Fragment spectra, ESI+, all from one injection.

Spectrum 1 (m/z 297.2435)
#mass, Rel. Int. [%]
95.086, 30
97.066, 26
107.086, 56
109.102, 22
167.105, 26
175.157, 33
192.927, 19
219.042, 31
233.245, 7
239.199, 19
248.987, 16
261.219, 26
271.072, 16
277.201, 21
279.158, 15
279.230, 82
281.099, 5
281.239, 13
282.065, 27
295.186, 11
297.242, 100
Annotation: Likely formula C18H32O3 ([M+H]+, ion C18H33O3+). Observed at 316 s.

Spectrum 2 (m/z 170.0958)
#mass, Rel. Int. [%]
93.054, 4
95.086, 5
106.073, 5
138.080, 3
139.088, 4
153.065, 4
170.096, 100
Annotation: Tentative composition C12H12N+. Observed at 313 s.

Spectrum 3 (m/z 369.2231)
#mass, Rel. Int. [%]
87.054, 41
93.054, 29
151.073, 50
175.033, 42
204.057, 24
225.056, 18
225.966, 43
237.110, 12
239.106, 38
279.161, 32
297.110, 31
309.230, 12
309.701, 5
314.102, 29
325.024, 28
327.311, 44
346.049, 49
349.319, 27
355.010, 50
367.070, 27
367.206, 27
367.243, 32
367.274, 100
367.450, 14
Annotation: Low-mass fragments fit 93.054 C3H9O3+, 87.054 C3H7N2O+. Observed at 309 s.

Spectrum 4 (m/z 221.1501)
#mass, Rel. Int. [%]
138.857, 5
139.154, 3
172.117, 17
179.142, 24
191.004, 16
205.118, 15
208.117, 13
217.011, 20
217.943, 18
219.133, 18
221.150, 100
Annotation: Tentative composition C12H22NaO2+. This ion alone may not settle the call. Observed at 295 s.

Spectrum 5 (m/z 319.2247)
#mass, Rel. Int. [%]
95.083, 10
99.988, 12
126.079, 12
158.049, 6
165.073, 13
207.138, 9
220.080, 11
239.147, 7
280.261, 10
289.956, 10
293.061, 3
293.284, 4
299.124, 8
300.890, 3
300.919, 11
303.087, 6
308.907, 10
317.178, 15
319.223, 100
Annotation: Tentative composition C18H32NaO3+. This ion alone may not settle the call. Observed at 306 s.

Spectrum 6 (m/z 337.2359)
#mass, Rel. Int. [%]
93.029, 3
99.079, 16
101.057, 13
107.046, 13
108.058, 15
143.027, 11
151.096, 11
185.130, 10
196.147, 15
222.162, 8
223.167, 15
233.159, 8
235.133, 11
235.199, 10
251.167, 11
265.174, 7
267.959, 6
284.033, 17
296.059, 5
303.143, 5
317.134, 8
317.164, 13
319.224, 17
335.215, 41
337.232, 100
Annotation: Neutral losses: H2O to 319.224. Tentative composition C18H34NaO4+. This ion alone may not settle the call. Observed at 314 s.

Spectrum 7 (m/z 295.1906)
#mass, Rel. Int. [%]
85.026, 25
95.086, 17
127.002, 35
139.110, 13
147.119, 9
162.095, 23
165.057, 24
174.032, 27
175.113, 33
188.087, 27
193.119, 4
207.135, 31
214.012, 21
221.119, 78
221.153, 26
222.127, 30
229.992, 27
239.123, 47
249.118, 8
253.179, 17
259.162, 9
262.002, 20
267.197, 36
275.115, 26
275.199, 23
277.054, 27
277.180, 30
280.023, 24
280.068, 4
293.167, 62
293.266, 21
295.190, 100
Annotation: Neutral losses: H2O to 277.180, CO to 267.197, C2H2O to 253.179. Likely formula C17H26O4 ([M+H]+, ion C17H27O4+). Observed at 307 s.

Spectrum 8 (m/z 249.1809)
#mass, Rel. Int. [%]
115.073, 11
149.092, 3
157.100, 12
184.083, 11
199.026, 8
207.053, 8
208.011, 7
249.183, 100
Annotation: Tentative composition C14H26NaO2+. This ion alone may not settle the call. Observed at 311 s.

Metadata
Mass spectrometer: maXis
Study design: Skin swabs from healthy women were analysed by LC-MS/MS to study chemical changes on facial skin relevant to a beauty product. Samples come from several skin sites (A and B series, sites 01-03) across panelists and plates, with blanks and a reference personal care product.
Method: C18 reverse phase, ESI positive, maXis
Run type: blank
Study: Shiseido skin samples
